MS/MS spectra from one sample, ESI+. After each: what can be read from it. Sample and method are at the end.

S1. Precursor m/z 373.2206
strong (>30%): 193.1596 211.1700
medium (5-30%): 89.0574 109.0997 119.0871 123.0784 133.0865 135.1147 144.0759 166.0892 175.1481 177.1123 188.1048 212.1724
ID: Ion formula C19H33O7+; adduct and structure open. A better scan would help confirm this. Retention time: 3.0 min.

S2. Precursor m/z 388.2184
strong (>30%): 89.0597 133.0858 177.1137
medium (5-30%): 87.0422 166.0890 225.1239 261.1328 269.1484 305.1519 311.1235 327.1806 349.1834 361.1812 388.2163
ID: Fragments with one fitting formula: 133.0858 C6H13O3+, 89.0597 C4H9O2+. Possible markers: 133.0858 (polyethylene glycol unit), 89.0597 (polyethylene glycol unit). No confident formula. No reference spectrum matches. Retention time: 2.9 min.

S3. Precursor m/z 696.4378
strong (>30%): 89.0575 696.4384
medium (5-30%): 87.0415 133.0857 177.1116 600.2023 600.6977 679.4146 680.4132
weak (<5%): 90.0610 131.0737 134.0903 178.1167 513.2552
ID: Tentative composition C30H66NO16+. A better scan would help confirm this. Retention time: 2.9 min.

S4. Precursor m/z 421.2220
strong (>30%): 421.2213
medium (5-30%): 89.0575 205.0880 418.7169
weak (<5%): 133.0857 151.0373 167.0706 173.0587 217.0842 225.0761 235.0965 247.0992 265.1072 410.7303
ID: Fragments with one fitting formula: 133.0857 C6H13O3+. Possible markers: 133.0857 (polyethylene glycol unit). No confident formula. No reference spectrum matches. Retention time: 2.9 min.

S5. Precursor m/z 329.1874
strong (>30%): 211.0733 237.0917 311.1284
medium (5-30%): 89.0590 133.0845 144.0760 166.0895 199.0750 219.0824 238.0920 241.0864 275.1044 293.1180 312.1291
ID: Fragments with one fitting formula: 89.0590 C4H9O2+. Possible markers: 89.0590 (polyethylene glycol unit). No confident formula. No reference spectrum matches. Retention time: 2.9 min.

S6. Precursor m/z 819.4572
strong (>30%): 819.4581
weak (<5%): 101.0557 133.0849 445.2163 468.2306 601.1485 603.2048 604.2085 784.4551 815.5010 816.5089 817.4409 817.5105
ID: Tentative composition C35H72NaO19+. This ion alone may not settle the call. Retention time: 2.9 min.

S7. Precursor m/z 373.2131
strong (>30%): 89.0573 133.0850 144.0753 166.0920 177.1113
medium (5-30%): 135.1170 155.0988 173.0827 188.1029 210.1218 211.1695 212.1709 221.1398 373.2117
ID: Reads as magnesium adduct ion (MgC11H33N4O8+). (p = 0.58). Retention time: 3.0 min.

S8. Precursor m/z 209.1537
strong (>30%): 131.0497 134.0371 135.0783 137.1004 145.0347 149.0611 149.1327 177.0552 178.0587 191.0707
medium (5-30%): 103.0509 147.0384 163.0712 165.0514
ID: Tentative composition C13H21O2+. Much of the strong signal is not assigned to this ion. Retention time: 2.8 min.

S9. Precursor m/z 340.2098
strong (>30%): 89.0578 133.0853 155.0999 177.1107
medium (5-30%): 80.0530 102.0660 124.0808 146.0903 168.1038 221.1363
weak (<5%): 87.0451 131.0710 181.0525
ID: Fragments with one fitting formula: 133.0853 C6H13O3+, 102.0660 C3H8N3O+. Possible markers: 133.0853 (polyethylene glycol unit). No confident formula. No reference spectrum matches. Retention time: 2.9 min.

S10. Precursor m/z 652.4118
strong (>30%): 635.3843 [C28H59O15+ loss of NH3] 652.4108 [C28H62NO15+ precursor]
medium (5-30%): 89.0581 133.0857 [C6H13O3+ from *CCOCCOCCO] 177.1126 636.3862
weak (<5%): 87.0425 131.0707 [C6H11O3+] 175.0969 [C8H15O4+] 221.1403 265.1628 [C12H25O6+ from *CCOCCOCCOCCOCCOCCO] 309.1889 [C14H29O7+ from *CCOCCOCCOCCOCCOCCOCCO] 393.1848 637.3915
ID: [M+NH4]+ of C28H58O15, probably HO-PEG14-OH, OCCOCCOCCOCCOCCOCCOCCOCCOCCOCCOCCOCCOCCOCCO. A better scan would help confirm this. (p = 0.78). Retention time: 2.8 min.
Structure candidates for C28H58O15 [M+NH4]+, most likely first: 0.78 HO-PEG14-OH, OCCOCCOCCOCCOCCOCCOCCOCCOCCOCCOCCOCCOCCOCCO | 0.22 not listed

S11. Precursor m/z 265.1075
strong (>30%): 145.0644 [C10H9O+] 173.0600 [C11H9O2+ loss of C3H8O3] 190.0630 205.0863 [C12H13O3+ loss of C2H4O2] 217.0863 [C13H13O3+ loss of CH4O2]
medium (5-30%): 115.0564 131.0504 146.0654 156.0566 [C11H8O+•] 174.0645 206.0921 218.0898 235.0986 249.1520
ID: Ion formula C14H17O5+; adduct and structure open. A better scan would help confirm this. (p = 0.95). Retention time: 2.9 min.

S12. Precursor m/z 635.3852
strong (>30%): 89.0586 [C4H9O2+ from *CCOCCO] 133.0850 [C6H13O3+ from *CCOCCOCCO] 177.1122 [C8H17O4+ from *CCOCCOCCOCCO] 635.3851 [C28H59O15+ precursor]
medium (5-30%): 87.0411 178.1148 221.1385 [C10H21O5+ from *CCOCCOCCOCCOCCO] 265.1637 [C12H25O6+ from *CCOCCOCCOCCOCCOCCO] 309.1895 [C14H29O7+ from *CCOCCOCCOCCOCCOCCOCCO] 441.2731 591.3577 [C26H55O14+ loss of C2H4O]
weak (<5%): 219.1200 351.2077 592.3503
ID: [M+H]+ of C28H58O15, probably HO-PEG14-OH, OCCOCCOCCOCCOCCOCCOCCOCCOCCOCCOCCOCCOCCOCCO. A better scan would help confirm this. (p = 0.78). Retention time: 2.9 min.
Structure candidates for C28H58O15 [M+H]+, most likely first: 0.78 HO-PEG14-OH, OCCOCCOCCOCCOCCOCCOCCOCCOCCOCCOCCOCCOCCOCCO | 0.22 not listed

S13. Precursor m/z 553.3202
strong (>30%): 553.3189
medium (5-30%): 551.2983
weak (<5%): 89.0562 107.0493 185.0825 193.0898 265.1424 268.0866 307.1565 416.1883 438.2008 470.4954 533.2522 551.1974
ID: Ion formula C24H50NaO12+; adduct and structure open. This ion alone may not settle the call. Retention time: 3.0 min.

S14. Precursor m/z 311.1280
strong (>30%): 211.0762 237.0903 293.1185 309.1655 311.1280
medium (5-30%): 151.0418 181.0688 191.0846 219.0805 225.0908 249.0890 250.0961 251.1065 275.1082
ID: Likely formula C19H18O4 ([M+H]+, ion C19H19O4+). Retention time: 2.9 min.

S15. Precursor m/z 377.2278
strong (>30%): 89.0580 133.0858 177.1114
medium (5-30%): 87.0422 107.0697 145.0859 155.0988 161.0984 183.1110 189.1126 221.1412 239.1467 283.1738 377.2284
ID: Fragments with one fitting formula: 145.0859 C7H13O3+, 133.0858 C6H13O3+, 107.0697 C4H11O3+. Possible markers: 133.0858 (polyethylene glycol unit). No confident formula. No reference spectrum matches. Retention time: 2.9 min.
